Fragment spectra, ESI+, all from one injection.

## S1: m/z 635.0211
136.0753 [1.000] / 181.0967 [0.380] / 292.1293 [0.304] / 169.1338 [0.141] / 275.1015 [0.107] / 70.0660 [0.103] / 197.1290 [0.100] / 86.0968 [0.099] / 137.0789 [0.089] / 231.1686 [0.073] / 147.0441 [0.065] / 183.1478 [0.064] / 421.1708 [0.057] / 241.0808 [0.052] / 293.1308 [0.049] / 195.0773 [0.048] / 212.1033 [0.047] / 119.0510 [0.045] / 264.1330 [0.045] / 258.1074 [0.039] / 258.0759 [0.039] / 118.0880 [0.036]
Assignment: Low-mass fragments fit 169.1338 C9H17N2O+, 86.0968 C5H12N+. Eluted at 276 s.

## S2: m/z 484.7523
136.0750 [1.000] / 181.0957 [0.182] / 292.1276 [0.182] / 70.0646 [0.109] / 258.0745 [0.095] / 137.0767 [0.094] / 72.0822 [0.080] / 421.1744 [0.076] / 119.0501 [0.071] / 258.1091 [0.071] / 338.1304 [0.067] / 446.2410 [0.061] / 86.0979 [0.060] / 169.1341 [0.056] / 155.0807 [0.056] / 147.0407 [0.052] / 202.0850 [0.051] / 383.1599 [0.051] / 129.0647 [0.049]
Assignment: Low-mass fragments fit 169.1341 C9H17N2O+, 70.0646 C4H8N+. Eluted at 276 s.

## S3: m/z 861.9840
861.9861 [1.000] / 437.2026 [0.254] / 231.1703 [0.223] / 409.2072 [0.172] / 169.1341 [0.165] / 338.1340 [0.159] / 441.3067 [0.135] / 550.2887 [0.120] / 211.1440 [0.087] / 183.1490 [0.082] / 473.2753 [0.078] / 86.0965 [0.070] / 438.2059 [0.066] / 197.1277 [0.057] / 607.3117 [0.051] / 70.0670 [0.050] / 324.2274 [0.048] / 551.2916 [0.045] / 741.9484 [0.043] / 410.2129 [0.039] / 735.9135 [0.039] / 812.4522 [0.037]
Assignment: Low-mass fragments fit 169.1341 C9H17N2O+, 86.0965 C5H12N+. Eluted at 289 s.

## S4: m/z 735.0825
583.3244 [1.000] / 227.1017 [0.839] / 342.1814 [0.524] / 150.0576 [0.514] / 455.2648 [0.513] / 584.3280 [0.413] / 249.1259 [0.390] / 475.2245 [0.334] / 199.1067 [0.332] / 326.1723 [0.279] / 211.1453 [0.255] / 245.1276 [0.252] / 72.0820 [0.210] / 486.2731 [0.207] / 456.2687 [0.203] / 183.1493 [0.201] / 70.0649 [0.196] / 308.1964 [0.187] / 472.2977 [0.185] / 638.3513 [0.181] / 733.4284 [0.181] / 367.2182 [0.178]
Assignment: Low-mass fragments fit 70.0649 C4H8N+. Eluted at 292 s.

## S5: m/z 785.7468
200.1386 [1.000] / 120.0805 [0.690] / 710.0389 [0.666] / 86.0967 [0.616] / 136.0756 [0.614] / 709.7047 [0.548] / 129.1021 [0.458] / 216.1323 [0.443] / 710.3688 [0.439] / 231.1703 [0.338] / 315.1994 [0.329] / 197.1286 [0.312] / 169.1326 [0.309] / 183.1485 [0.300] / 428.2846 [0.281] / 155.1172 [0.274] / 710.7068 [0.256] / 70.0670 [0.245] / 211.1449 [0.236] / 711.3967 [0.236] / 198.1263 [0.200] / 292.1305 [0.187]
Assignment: Low-mass fragments fit 136.0756 C8H10NO+, 86.0967 C5H12N+. Eluted at 291 s.

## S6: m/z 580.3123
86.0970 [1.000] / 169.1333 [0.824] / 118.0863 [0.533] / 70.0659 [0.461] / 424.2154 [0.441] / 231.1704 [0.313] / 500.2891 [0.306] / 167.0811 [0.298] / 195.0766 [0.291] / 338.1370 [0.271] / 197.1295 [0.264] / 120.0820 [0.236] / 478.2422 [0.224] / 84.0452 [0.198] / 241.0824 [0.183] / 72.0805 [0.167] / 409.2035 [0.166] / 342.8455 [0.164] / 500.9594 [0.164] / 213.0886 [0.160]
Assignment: Low-mass fragments fit 118.0863 C5H12NO2+, 86.0970 C5H12N+, 72.0805 C4H10N+, 70.0659 C4H8N+. Eluted at 289 s.

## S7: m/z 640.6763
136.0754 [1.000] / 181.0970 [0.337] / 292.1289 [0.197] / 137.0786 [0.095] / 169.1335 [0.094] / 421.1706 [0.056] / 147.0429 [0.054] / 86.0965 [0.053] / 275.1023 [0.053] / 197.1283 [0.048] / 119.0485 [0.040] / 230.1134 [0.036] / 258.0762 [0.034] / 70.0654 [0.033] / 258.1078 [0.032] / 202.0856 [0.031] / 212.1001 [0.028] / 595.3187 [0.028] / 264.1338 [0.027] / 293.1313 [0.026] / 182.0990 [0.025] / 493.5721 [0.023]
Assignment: Low-mass fragments fit 169.1335 C9H17N2O+, 86.0965 C5H12N+. Eluted at 275 s.

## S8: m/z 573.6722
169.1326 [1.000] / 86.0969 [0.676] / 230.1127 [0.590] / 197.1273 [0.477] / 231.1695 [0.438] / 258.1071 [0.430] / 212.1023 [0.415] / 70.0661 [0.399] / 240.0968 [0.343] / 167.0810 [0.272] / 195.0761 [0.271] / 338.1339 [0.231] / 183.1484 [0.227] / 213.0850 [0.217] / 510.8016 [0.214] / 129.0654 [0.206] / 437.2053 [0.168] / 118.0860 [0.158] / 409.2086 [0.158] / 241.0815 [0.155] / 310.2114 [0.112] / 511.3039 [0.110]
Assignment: Low-mass fragments fit 129.0654 C5H9N2O2+, 118.0860 C5H12NO2+, 86.0969 C5H12N+. Eluted at 270 s.

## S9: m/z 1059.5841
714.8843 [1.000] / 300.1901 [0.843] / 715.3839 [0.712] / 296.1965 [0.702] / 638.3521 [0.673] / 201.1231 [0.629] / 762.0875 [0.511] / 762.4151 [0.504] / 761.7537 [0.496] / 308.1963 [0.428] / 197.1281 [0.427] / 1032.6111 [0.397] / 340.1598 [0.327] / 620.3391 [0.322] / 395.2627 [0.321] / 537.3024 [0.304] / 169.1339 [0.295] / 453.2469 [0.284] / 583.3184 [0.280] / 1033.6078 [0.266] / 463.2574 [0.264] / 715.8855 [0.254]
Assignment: Low-mass fragments fit 169.1339 C9H17N2O+. Eluted at 283 s.

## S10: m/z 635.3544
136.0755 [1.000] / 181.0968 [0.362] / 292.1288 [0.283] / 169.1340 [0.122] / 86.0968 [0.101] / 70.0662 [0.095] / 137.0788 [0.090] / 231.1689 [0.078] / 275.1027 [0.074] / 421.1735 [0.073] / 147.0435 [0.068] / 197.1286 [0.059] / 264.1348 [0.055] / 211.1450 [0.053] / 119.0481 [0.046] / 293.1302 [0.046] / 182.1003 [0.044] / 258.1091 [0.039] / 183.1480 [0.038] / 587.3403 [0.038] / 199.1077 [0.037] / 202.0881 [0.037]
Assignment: Low-mass fragments fit 169.1340 C9H17N2O+, 86.0968 C5H12N+. Eluted at 275 s.

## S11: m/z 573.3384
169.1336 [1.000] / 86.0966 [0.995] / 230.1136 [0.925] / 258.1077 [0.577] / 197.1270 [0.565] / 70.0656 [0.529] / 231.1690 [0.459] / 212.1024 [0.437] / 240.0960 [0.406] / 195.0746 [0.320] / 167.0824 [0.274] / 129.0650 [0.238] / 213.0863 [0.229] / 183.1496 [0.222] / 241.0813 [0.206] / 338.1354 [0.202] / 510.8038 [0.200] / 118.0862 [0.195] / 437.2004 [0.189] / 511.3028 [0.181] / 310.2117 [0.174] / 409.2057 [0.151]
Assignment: Low-mass fragments fit 169.1336 C9H17N2O+, 129.0650 C5H9N2O2+, 118.0862 C5H12NO2+, 86.0966 C5H12N+, 70.0656 C4H8N+. Eluted at 271 s.

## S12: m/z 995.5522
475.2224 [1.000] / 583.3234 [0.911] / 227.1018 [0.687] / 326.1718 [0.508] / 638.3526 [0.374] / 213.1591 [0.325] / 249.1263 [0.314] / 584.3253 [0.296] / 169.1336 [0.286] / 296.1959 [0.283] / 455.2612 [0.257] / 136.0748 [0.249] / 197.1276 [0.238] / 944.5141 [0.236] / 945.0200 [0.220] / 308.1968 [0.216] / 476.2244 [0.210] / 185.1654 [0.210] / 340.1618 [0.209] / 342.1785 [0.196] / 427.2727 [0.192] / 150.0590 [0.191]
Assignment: Low-mass fragments fit 169.1336 C9H17N2O+. Eluted at 296 s.

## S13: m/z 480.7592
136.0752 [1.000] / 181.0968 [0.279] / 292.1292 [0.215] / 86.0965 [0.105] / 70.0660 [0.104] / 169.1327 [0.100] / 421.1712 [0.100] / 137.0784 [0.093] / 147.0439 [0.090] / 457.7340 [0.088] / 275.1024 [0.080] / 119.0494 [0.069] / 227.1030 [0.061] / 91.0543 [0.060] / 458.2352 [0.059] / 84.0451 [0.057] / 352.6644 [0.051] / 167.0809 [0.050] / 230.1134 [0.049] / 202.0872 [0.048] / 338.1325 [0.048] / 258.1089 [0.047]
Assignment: Low-mass fragments fit 91.0543 C7H7+, 86.0965 C5H12N+, 84.0451 C4H6NO+. Eluted at 275 s.

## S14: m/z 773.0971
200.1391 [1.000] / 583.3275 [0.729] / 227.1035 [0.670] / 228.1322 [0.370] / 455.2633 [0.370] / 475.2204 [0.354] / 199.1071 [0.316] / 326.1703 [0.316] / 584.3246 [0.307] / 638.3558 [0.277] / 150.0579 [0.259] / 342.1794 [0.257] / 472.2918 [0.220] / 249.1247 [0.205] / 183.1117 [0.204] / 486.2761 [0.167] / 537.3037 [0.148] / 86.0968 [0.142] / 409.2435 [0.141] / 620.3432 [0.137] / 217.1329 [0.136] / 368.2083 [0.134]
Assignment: Low-mass fragments fit 86.0968 C5H12N+. Eluted at 293 s.

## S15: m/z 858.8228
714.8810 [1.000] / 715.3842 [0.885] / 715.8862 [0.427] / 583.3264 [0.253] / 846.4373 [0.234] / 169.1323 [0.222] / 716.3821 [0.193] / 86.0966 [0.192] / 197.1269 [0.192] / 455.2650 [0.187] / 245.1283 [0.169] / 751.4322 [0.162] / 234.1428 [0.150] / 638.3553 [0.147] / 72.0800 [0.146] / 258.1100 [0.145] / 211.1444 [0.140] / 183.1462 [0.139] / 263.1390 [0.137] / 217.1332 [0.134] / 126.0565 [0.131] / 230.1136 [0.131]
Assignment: Low-mass fragments fit 86.0966 C5H12N+, 72.0800 C4H10N+. Eluted at 281 s.

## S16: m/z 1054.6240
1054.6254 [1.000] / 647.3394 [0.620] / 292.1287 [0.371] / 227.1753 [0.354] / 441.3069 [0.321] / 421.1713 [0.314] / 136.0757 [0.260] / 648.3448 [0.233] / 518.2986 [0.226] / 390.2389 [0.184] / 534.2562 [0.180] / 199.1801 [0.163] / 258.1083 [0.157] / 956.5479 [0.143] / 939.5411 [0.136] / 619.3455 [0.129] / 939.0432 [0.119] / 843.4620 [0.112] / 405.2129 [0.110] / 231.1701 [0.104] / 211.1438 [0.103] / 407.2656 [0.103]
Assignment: Low-mass fragments fit 136.0757 C8H10NO+. Eluted at 286 s.

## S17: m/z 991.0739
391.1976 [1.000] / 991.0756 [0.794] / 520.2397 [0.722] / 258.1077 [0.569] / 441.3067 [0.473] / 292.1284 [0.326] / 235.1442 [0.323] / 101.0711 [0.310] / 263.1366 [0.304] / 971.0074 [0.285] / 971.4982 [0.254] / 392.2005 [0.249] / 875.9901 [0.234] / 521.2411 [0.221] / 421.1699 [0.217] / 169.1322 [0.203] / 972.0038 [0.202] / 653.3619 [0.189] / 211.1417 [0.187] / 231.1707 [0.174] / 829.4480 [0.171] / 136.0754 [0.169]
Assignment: Low-mass fragments fit 101.0711 C4H9N2O+. Eluted at 277 s.

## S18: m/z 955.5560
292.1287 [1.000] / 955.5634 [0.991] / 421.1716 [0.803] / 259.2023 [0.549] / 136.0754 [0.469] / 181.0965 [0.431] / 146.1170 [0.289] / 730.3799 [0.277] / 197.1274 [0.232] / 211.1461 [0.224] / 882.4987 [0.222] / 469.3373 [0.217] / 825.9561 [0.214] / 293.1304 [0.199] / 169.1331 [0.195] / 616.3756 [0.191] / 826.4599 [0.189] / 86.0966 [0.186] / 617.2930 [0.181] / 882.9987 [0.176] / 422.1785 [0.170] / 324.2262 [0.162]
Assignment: Low-mass fragments fit 86.0966 C5H12N+. Eluted at 300 s.

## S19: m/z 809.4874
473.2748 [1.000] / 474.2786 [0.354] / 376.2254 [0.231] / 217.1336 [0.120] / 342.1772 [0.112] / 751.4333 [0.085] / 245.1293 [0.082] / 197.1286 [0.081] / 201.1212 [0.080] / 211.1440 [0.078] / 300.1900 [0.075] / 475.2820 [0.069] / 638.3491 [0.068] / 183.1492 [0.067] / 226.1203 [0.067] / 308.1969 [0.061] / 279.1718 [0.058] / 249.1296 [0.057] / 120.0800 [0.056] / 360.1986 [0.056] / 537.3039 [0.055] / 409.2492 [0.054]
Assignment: Not annotated. Eluted at 296 s.

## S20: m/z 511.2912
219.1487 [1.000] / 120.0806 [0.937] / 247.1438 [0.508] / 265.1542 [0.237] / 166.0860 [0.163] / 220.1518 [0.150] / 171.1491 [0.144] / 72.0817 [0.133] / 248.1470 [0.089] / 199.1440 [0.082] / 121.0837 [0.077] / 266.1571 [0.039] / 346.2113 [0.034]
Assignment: Likely Bilaid A, CC(C)C(NC(=O)C(N)Cc1ccccc1)C(=O)NC(C(=O)NC(Cc1ccccc1)C(=O)O)C(C)C or a close isomer (C28H38N4O5, [M+H]+). Eluted at 290 s.
Structure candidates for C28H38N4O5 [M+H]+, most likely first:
- 0.71 Bilaid A, CC(C)C(NC(=O)C(N)Cc1ccccc1)C(=O)NC(C(=O)NC(Cc1ccccc1)C(=O)O)C(C)C
- 0.29 not listed
Assigned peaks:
- 166.0860: C9H12NO2+
- 171.1491: C9H19N2O+
- 199.1440: C10H19N2O2+
- 219.1487: C13H19N2O+
- 247.1438: C14H19N2O2+
- 265.1542: C14H21N2O3+

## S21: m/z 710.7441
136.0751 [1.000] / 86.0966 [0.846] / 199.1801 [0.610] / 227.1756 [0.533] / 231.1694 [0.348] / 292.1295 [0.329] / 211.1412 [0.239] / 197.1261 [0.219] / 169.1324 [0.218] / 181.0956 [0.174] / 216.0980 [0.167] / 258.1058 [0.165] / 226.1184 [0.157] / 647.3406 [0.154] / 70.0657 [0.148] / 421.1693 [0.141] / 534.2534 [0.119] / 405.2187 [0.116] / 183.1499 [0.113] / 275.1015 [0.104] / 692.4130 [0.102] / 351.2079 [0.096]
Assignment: Low-mass fragments fit 86.0966 C5H12N+, 70.0657 C4H8N+. Eluted at 287 s.

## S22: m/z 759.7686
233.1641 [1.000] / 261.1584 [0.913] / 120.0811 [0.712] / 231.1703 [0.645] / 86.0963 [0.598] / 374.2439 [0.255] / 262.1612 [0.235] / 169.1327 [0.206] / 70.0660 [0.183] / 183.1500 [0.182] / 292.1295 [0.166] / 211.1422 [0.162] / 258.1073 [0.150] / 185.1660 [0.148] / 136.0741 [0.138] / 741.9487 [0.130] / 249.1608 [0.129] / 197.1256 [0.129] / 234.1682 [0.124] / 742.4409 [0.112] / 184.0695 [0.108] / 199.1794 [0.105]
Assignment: Low-mass fragments fit 86.0963 C5H12N+. Ranked ion formulas (unconfirmed): C50H99N2O2+, score 0.30. Eluted at 299 s.

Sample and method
Source given for the study: food metagenome
MS platform: maXis
Preparation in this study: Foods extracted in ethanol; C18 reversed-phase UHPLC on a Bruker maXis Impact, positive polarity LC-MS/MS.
Study design: Untargeted LC-MS/MS metabolomics of simple and complex foods extracted in ethanol, part of a global food survey (plate 1). Samples were run at different dilutions alongside solvent blanks and standard mixes.
Material: food
Dose: 10x dilution
Extract: ethanol
Method: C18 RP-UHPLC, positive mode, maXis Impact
Study: FOOD Project - Plate 1
